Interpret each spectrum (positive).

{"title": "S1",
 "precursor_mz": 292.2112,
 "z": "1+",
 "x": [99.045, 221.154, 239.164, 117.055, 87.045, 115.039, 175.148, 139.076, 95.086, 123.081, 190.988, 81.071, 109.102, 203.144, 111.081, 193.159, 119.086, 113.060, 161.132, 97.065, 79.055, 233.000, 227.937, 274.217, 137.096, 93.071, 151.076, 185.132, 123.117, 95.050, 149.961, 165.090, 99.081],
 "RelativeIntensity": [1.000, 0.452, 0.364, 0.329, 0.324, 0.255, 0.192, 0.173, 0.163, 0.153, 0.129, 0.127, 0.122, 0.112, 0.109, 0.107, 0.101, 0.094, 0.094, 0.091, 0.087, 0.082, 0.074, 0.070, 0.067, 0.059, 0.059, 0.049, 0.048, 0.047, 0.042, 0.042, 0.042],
 "assignment": ["C5H7O2+", "C14H21O2+ (H9NO3 lost)", "C14H23O3+ (2 H2O + NH3 lost)", "C5H9O3+", "C4H7O2+", "C5H7O3+", "C13H19+", "C8H11O2+", "C7H11+", "C8H11O+", "", "C6H9+", "C8H13+", "C14H19O+ (H11NO4 lost)", "C7H11O+", "C13H21O+ (CH9NO4 lost)", "C9H11+", "C6H9O2+", "C12H17+", "C6H9O+", "C6H7+", "", "", "", "C9H13O+", "C7H9+", "C9H11O2+", "", "C9H15+", "C6H7O+", "", "", "C6H11O+"]}
Result: C14H30NO5+; most likely C14H26O5 as [M+NH4]+. No structure assigned. A better scan would help confirm this. Confidence 0.85. RT = 335 s.
Possible structures for C14H26O5 [M+NH4]+ (probability): CCCCCC(O)C1CC(O)C(CCCC(=O)O)O1 0.12 | none of these 0.88

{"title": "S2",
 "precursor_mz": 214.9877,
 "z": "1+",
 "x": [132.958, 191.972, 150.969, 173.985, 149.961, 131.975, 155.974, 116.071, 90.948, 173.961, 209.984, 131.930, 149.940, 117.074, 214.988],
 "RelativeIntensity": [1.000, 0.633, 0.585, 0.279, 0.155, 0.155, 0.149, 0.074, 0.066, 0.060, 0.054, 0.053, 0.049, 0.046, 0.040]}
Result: Likely inorganic or metal-containing ion. Confidence 0.80. RT = 356 s

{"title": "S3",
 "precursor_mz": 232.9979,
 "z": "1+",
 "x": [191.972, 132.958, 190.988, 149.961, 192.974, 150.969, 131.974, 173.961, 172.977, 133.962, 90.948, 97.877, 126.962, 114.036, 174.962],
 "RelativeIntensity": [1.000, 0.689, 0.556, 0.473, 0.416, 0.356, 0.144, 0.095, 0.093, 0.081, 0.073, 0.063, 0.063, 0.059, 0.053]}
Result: Likely inorganic or metal-containing ion. Confidence 0.80. RT = 362 s

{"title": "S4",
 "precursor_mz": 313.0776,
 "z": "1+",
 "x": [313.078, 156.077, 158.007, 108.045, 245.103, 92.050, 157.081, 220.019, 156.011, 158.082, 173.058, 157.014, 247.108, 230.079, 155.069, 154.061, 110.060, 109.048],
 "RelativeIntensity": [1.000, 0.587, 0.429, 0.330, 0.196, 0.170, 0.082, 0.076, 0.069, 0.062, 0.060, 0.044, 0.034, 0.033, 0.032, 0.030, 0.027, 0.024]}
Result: No confident formula. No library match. RT = 367 s

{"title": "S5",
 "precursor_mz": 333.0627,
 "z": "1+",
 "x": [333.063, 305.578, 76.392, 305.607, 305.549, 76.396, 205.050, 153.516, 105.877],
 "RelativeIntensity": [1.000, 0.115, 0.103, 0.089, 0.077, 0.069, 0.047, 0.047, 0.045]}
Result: Ion formula C12H14N4NaO4S+; adduct and structure open. This ion alone may not settle the call. RT = 371 s

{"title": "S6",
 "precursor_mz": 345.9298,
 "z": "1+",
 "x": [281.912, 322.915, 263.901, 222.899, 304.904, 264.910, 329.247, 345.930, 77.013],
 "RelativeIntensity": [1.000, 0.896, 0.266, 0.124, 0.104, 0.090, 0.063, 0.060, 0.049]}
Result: Likely inorganic or metal-containing ion. Confidence 0.80. RT = 373 s

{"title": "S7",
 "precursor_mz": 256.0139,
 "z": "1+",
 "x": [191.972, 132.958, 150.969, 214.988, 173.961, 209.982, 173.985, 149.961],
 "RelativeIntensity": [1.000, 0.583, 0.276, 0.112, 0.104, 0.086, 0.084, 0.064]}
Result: Likely inorganic or metal-containing ion. Confidence 0.80. RT = 373 s

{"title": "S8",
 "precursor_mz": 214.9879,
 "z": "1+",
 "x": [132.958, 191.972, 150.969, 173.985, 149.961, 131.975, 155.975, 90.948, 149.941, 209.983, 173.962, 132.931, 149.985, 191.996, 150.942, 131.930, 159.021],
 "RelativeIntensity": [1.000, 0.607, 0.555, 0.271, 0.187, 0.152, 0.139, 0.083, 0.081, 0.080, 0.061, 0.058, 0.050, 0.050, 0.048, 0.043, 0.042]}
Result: Likely inorganic or metal-containing ion. Confidence 0.80. RT = 397 s

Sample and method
Organism or sample type: Mus musculus
Mass spectrometer: Q Exactive
Study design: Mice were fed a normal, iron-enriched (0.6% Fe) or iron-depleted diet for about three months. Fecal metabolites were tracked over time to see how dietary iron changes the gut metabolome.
Health: healthy
Method: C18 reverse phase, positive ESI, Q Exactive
Material: feces
Extract: methanol-water (4:1)
Title: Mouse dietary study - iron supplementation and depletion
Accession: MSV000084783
